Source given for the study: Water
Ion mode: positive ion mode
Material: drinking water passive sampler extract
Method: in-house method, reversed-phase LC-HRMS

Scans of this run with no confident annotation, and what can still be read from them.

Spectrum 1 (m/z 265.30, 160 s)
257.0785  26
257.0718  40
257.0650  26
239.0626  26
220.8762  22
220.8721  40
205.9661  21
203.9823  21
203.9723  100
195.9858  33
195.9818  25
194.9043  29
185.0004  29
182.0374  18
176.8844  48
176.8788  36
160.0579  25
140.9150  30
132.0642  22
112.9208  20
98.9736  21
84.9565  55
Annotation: Likely inorganic or metal-containing ion. A better scan would help confirm this. (p = 0.78)

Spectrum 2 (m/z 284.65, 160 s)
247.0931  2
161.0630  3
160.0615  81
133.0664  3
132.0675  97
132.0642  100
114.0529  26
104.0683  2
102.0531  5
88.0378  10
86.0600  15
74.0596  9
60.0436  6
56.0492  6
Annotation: Likely inorganic or metal-containing ion. A better scan would help confirm this. (p = 0.78)

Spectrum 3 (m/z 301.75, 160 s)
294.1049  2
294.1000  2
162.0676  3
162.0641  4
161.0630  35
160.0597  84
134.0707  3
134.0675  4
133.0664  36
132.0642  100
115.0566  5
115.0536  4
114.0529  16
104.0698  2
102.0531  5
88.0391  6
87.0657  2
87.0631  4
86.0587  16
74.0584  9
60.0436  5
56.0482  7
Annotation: Likely inorganic or metal-containing ion. A better scan would help confirm this. (p = 0.78)

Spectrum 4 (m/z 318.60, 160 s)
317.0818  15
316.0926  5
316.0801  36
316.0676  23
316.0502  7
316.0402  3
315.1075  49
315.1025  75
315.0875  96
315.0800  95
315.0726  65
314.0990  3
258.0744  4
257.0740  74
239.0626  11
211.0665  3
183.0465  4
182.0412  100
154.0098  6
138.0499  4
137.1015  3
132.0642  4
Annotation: Likely inorganic or metal-containing ion. A better scan would help confirm this. (p = 0.78)

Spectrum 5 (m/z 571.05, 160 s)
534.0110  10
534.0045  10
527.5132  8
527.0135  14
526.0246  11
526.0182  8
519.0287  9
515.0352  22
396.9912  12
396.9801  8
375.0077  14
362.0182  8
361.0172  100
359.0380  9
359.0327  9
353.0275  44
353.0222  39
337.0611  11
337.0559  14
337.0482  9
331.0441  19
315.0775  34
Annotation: Likely inorganic or metal-containing ion. A better scan would help confirm this. (p = 0.78)

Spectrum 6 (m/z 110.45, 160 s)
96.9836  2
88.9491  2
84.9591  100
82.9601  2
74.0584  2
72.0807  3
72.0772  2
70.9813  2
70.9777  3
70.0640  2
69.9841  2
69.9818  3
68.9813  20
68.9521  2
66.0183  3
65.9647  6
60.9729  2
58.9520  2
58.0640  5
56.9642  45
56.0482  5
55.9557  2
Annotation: Likely inorganic or metal-containing ion. (p = 0.80)

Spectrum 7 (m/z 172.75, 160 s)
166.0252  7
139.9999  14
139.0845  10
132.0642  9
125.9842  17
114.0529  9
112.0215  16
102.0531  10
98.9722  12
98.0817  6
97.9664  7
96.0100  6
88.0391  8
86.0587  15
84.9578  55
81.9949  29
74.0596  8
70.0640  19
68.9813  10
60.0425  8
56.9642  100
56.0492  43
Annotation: Likely inorganic or metal-containing ion. A better scan would help confirm this. (p = 0.78)

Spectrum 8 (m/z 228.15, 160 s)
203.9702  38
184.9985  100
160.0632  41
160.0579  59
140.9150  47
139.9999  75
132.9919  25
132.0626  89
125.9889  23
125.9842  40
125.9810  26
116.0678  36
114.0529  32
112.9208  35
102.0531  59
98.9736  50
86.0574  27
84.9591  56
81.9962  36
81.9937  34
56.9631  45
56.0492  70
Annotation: Likely inorganic or metal-containing ion. A better scan would help confirm this. (p = 0.78)

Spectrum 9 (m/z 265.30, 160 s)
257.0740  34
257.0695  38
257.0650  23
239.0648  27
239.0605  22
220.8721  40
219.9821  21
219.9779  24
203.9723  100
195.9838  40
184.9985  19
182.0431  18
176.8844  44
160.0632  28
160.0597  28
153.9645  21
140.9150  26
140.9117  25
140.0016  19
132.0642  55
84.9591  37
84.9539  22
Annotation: Likely inorganic or metal-containing ion. A better scan would help confirm this. (p = 0.78)

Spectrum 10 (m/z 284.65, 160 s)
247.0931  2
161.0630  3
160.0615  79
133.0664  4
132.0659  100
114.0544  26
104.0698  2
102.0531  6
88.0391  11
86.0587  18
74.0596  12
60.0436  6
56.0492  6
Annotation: Likely inorganic or metal-containing ion. A better scan would help confirm this. (p = 0.78)

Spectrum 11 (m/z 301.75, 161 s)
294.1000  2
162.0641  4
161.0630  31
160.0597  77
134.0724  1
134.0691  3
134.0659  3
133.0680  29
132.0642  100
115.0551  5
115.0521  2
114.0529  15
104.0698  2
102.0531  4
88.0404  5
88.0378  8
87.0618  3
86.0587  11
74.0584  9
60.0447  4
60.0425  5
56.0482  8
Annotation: Likely inorganic or metal-containing ion. A better scan would help confirm this. (p = 0.78)

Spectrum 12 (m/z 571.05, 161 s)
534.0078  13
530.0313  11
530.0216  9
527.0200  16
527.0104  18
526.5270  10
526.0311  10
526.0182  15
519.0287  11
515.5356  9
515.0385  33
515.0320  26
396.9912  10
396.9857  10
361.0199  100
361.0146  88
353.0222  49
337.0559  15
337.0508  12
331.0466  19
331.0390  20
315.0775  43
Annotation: Likely inorganic or metal-containing ion. A better scan would help confirm this. (p = 0.78)

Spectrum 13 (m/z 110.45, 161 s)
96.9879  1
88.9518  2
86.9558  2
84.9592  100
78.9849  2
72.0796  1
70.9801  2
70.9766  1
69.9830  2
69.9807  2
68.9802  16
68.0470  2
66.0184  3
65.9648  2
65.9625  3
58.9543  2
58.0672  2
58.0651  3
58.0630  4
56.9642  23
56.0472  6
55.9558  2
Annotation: Likely inorganic or metal-containing ion. (p = 0.80)

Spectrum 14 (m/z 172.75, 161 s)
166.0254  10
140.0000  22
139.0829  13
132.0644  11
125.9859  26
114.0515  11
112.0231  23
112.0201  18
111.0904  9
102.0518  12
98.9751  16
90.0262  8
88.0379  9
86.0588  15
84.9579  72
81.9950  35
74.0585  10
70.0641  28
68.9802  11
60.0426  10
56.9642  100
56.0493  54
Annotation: Likely inorganic or metal-containing ion. A better scan would help confirm this. (p = 0.78)

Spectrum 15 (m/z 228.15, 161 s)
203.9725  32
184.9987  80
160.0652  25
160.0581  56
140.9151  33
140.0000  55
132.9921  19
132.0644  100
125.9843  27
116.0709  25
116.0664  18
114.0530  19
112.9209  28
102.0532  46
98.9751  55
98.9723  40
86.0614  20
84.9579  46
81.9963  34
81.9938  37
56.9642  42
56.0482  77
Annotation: Likely inorganic or metal-containing ion. A better scan would help confirm this. (p = 0.78)

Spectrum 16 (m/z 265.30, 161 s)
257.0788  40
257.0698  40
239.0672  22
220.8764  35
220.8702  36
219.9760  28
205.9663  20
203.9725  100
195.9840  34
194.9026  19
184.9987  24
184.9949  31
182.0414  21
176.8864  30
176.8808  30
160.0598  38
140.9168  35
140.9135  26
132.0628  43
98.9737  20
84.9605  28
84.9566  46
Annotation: Likely inorganic or metal-containing ion. A better scan would help confirm this. (p = 0.78)

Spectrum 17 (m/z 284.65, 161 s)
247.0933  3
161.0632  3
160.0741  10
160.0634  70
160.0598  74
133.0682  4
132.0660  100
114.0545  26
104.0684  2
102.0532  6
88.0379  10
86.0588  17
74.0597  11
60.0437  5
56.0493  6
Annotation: Likely inorganic or metal-containing ion. A better scan would help confirm this. (p = 0.78)

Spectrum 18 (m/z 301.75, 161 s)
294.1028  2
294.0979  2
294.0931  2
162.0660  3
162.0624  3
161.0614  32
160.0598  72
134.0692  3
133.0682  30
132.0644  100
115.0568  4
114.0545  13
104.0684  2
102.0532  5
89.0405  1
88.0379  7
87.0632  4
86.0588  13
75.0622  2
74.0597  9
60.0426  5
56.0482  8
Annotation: Likely inorganic or metal-containing ion. A better scan would help confirm this. (p = 0.78)

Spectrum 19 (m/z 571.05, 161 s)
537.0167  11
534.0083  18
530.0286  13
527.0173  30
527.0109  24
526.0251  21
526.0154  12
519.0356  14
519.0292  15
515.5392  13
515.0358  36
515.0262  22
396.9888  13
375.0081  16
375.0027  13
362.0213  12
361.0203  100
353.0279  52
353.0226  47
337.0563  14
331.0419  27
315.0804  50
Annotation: Likely inorganic or metal-containing ion. A better scan would help confirm this. (p = 0.78)

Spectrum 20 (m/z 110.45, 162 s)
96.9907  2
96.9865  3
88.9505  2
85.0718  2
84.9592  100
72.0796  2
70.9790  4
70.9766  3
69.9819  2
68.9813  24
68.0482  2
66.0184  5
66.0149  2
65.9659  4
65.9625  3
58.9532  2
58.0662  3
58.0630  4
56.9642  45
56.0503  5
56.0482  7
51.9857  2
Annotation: Likely inorganic or metal-containing ion. (p = 0.80)

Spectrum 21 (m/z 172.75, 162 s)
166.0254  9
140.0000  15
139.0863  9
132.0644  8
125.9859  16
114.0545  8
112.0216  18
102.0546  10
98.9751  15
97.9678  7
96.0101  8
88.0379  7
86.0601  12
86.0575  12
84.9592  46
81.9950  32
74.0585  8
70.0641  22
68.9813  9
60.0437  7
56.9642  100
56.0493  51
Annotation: Likely inorganic or metal-containing ion. A better scan would help confirm this. (p = 0.78)

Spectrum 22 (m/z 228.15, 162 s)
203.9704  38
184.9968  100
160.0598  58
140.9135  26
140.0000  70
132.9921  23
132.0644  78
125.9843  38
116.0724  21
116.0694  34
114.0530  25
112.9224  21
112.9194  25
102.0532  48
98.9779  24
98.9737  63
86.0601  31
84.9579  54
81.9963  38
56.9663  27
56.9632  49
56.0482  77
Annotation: Likely inorganic or metal-containing ion. A better scan would help confirm this. (p = 0.78)
